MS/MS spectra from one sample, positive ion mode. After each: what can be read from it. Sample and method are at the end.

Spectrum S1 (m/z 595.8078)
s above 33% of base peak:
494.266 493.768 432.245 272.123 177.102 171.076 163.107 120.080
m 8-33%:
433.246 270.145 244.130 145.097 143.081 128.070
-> Low-mass fragments fit 171.076 C7H11N2O3+, 163.107 C6H15N2O3+, 145.097 C6H13N2O2+, 143.081 C6H11N2O2+, 120.080 C8H10N+. Commonly read as 120.080 (phenylalanine immonium), though other structures fit. No confident formula. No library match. Eluted at 4.1 min.

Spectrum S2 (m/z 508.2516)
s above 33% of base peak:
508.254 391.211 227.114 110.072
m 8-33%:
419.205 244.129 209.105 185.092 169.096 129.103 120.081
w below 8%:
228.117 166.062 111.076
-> Ion formula C22H34N7O7+; adduct and structure open. A better scan would help confirm this. Estimated probability 0.90. Eluted at 3.9 min.
Annotated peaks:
  m/z 508.254 precursor
  m/z 227.114 C9H15N4O3+
  m/z 209.105 C11H15NO3+•
  m/z 185.092 C8H13N2O3+
  m/z 169.096 C8H13N2O2+
  m/z 129.103 C6H13N2O+
  m/z 120.081 C8H10N+
  m/z 110.072 C5H8N3+

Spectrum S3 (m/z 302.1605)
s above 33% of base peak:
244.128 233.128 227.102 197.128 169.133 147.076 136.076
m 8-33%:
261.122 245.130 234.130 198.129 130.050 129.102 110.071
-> Low-mass fragments fit 169.133 C9H17N2O+, 136.076 C8H10NO+, 130.050 C5H8NO3+, 129.102 C6H13N2O+, 110.071 C5H8N3+. Commonly read as 136.076 (tyrosine immonium), though other structures fit. No confident formula. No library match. Eluted at 3.9 min.

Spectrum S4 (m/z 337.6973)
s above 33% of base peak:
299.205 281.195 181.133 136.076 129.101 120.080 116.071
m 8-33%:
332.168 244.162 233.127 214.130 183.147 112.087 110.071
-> Low-mass fragments fit 136.076 C8H10NO+, 120.080 C8H10N+, 116.071 C5H10NO2+, 112.087 C5H10N3+. Commonly read as 136.076 (tyrosine immonium), 120.080 (phenylalanine immonium), though other structures fit. No confident formula. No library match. Eluted at 3.9 min.

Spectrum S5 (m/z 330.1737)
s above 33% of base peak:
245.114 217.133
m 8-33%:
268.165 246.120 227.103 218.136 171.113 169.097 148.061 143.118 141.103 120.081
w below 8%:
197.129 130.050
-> Low-mass fragments fit 143.118 C7H15N2O+, 130.050 C5H8NO3+, 120.081 C8H10N+. Commonly read as 120.081 (phenylalanine immonium), though other structures fit. No confident formula. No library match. Eluted at 4.4 min.

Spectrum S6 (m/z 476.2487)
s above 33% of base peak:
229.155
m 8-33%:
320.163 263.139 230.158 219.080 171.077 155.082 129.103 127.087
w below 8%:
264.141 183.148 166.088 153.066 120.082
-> Tentative composition C23H34N5O6+. Estimated probability 0.51. Eluted at 4.5 min.
Annotated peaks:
  m/z 320.163 C21H22NO2+
  m/z 263.139 C14H19N2O3+
  m/z 229.155 C11H21N2O3+
  m/z 219.080 C16H11O+
  m/z 171.077 C7H11N2O3+
  m/z 155.082 C7H11N2O2+
  m/z 153.066 C7H9N2O2+
  m/z 129.103 C6H13N2O+
  m/z 127.087 C6H11N2O+

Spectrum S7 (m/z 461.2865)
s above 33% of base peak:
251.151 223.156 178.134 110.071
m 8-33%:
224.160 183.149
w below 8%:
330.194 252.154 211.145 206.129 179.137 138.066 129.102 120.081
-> Low-mass fragments fit 138.066 C6H8N3O+, 120.081 C8H10N+, 110.071 C5H8N3+. Commonly read as 110.071 (histidine immonium), though other structures fit. Candidate ion formulas, none certain: C23H37N6O4+ (94% of fragment height). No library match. Eluted at 4.2 min.

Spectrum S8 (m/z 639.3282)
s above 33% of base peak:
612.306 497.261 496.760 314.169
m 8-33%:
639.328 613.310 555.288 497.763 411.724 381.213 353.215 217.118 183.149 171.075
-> No confident formula. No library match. Eluted at 4.1 min.

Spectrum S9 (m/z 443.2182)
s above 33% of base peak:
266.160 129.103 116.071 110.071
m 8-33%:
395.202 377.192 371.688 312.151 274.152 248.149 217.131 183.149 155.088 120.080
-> Low-mass fragments fit 129.103 C6H13N2O+, 120.080 C8H10N+, 116.071 C5H10NO2+. Commonly read as 120.080 (phenylalanine immonium), though other structures fit. No confident formula. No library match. Eluted at 4.1 min.

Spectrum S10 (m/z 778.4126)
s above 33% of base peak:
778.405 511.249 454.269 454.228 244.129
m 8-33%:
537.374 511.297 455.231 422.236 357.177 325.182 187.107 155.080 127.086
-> Tentative composition C35H56N9O11+. Estimated probability 0.71. Eluted at 4.0 min.
Chance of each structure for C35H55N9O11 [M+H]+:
  0.11 CC(C)CC(NC(=O)C1CCCN1C(=O)CN)C(=O)NCC(=O)N1CCCC1C(=O)N1CC(O)CC1C(=O)NCC(=O)N1CCCC1C(=O)NC(C)C(=O)O (in silico)
  0.89 other
Annotated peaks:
  m/z 778.405 precursor
  m/z 454.269 C26H36N3O4+
  m/z 325.182 C10H25N6O6+
  m/z 187.107 C8H15N2O3+
  m/z 155.080 C7H11N2O2+
  m/z 127.086 C6H11N2O+

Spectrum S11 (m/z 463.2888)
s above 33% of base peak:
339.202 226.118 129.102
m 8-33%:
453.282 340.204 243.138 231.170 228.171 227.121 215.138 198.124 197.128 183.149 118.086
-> Low-mass fragments fit 129.102 C6H13N2O+, 118.086 C5H12NO2+. No confident formula. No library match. Eluted at 4.5 min.

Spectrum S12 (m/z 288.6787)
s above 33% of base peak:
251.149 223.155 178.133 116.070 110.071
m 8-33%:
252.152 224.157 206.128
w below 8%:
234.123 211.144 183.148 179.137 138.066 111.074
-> No confident formula. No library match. Eluted at 4.2 min.

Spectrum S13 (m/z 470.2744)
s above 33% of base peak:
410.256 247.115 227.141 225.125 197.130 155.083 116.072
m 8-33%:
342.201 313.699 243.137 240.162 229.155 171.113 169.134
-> Low-mass fragments fit 169.134 C9H17N2O+. No confident formula. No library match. Eluted at 4.5 min.

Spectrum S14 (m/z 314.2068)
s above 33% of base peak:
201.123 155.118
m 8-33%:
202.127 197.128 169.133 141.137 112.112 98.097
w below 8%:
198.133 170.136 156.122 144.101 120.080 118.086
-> C15H28N3O4+; most likely C15H27N3O4 as [M+H]+. No structure assigned. Likely class: Carboxylic acids and derivatives. Estimated probability 0.72. Eluted at 4.5 min.
Annotated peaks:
  m/z 201.123 C9H17N2O3+
  m/z 197.128 C10H17N2O2+
  m/z 169.133 C9H17N2O+
  m/z 155.118 C8H15N2O+
  m/z 141.137 C8H17N2+
  m/z 112.112 C7H14N+
  m/z 98.097 C6H12N+

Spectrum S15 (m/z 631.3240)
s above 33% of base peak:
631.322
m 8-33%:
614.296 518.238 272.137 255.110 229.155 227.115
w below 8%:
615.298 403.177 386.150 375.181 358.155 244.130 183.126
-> C26H47N8O8S+; most likely C26H46N8O8S as [M+H]+. No structure assigned. Estimated probability 0.94. Eluted at 4.0 min.
Annotated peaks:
  m/z 631.322 precursor
  m/z 614.296 C26H44N7O8S+ (loss of NH3)
  m/z 518.238 C20H36N7O7S+

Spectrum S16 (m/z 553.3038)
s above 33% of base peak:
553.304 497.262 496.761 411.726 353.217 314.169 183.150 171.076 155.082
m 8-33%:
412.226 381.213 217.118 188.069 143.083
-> Low-mass fragments fit 171.076 C7H11N2O3+. No confident formula. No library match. Eluted at 3.9 min.

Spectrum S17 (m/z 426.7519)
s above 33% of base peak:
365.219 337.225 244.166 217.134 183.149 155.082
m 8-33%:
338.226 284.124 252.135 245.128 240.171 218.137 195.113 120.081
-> Low-mass fragments fit 120.081 C8H10N+. Commonly read as 120.081 (phenylalanine immonium), though other structures fit. No confident formula. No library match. Eluted at 4.2 min.

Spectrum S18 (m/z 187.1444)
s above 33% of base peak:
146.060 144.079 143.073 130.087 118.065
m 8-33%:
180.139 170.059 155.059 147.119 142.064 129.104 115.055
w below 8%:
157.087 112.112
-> Low-mass fragments fit 130.087 C6H12NO2+, 112.112 C7H14N+. No confident formula. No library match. Eluted at 4.0 min.

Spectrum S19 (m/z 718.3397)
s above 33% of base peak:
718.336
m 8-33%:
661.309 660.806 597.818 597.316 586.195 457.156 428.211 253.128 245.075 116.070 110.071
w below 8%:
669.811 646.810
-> Low-mass fragments fit 116.070 C5H10NO2+. No confident formula. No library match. Eluted at 4.2 min.

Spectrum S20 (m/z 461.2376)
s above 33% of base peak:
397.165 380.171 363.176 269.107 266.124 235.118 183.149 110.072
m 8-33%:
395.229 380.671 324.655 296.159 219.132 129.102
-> Low-mass fragments fit 129.102 C6H13N2O+. No confident formula. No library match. Eluted at 4.0 min.

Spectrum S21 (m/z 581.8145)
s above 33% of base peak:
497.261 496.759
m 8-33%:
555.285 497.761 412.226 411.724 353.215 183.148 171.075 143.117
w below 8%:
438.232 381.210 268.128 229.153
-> Low-mass fragments fit 171.075 C7H11N2O3+. No confident formula. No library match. Eluted at 3.9 min.

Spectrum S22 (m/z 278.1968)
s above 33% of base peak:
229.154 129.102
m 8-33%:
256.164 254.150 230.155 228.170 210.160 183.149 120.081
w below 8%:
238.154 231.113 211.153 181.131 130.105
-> Low-mass fragments fit 129.102 C6H13N2O+. No confident formula. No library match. Eluted at 4.1 min.

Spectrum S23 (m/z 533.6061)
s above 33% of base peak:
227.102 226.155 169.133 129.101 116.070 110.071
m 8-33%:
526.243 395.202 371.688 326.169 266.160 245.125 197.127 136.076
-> Low-mass fragments fit 169.133 C9H17N2O+, 136.076 C8H10NO+, 116.070 C5H10NO2+, 110.071 C5H8N3+. Commonly read as 136.076 (tyrosine immonium), 110.071 (histidine immonium), though other structures fit. No confident formula. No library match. Eluted at 4.2 min.

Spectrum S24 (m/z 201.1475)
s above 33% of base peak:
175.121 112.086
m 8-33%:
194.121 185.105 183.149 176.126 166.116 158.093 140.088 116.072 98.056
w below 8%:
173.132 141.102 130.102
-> Low-mass fragments fit 141.102 C7H13N2O+. No confident formula. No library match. Eluted at 4.0 min.

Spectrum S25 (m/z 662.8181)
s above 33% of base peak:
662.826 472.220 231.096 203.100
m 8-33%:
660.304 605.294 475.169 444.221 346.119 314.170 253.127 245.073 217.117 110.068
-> No confident formula. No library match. Eluted at 3.9 min.

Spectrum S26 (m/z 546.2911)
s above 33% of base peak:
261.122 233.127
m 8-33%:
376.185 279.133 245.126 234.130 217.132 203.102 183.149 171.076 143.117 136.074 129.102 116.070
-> Tentatively CC(N)C(=O)NC(C(=O)N1CCCC1C(=O)NC(Cc1ccc(O)cc1)C(=O)N1CCCC1C(=O)O)C(C)C or a related isomer (C27H39N5O7, [M+H]+). Likely class: Polypeptides. Estimated probability 0.60. Eluted at 4.2 min.
Chance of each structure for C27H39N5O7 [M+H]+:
  0.60 CC(N)C(=O)NC(C(=O)N1CCCC1C(=O)NC(Cc1ccc(O)cc1)C(=O)N1CCCC1C(=O)O)C(C)C
  0.40 other
Annotated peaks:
  m/z 376.185 C19H26N3O5+
  m/z 279.133 C14H19N2O4+
  m/z 261.122 C14H17N2O3+
  m/z 233.127 C13H17N2O2+
  m/z 217.132 C13H17N2O+
  m/z 203.102 C8H15N2O4+
  m/z 183.149 C10H19N2O+
  m/z 171.076 C7H11N2O3+
  m/z 143.117 C7H15N2O+
  m/z 136.074 C6H8N4+•
  m/z 129.102 C6H13N2O+
  m/z 116.070 C5H10NO2+

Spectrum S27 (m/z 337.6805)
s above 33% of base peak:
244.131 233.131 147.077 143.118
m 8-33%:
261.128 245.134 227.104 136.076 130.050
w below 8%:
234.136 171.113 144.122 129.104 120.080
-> Low-mass fragments fit 136.076 C8H10NO+, 130.050 C5H8NO3+. No confident formula. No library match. Eluted at 4.0 min.

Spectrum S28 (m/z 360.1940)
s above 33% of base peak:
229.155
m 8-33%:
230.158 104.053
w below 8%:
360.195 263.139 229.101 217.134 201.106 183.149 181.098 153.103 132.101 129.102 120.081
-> C16H30N3O4S+; most likely C16H29N3O4S as [M+H]+. No structure assigned. Estimated probability 0.94. Eluted at 4.2 min.
Chance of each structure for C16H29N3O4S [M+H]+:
  0.26 Met-Pro-Ile, CCC(C)C(NC(=O)C1CCCN1C(=O)C(N)CCSC)C(=O)O
  0.21 Met-Pro-Leu, CSCCC(N)C(=O)N1CCCC1C(=O)NC(CC(C)C)C(=O)O
  0.53 other
Annotated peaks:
  m/z 360.195 precursor
  m/z 229.155 C11H21N2O3+
  m/z 201.106 C9H17N2OS+
  m/z 183.149 C10H19N2O+
  m/z 181.098 C9H13N2O2+
  m/z 120.081 C8H10N+
  m/z 104.053 C4H10NS+

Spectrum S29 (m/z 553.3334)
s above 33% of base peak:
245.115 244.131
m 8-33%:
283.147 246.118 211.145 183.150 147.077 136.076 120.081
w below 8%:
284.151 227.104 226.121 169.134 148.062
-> Tentatively CC(C)CC(N)C(=O)N1CCCC1C(=O)NC(C(=O)N1CCCC1C(=O)NC(CCC(N)=O)C(=O)O)C(C)C or a related isomer (C26H44N6O7, [M+H]+). Estimated probability 0.57. Eluted at 4.1 min.
Chance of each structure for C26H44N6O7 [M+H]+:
  0.57 CC(C)CC(N)C(=O)N1CCCC1C(=O)NC(C(=O)N1CCCC1C(=O)NC(CCC(N)=O)C(=O)O)C(C)C
  0.05 CCC(C)C(N)C(=O)N1CCCC1C(=O)NC(C(=O)N1CCCC1C(=O)NC(CCC(N)=O)C(=O)O)C(C)C (in silico)
  0.38 other
Annotated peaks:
  m/z 283.147 C22H19+
  m/z 245.115 C13H15N3O2+•
  m/z 147.077 C5H11N2O3+
  m/z 136.076 C8H10NO+
  m/z 120.081 C8H10N+

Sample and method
Sample origin: Cutibacterium acnes
Mass spectrometer: maXis
Material: culture XAD16 extract
Treatment: monoculture
Method: C18 reversed phase, maXis Q-TOF, ESI positive
Strain: KPA171202
Extract: methanol-water (4:1)
Medium: BHI with XAD16
Setting: anaerobic
Title: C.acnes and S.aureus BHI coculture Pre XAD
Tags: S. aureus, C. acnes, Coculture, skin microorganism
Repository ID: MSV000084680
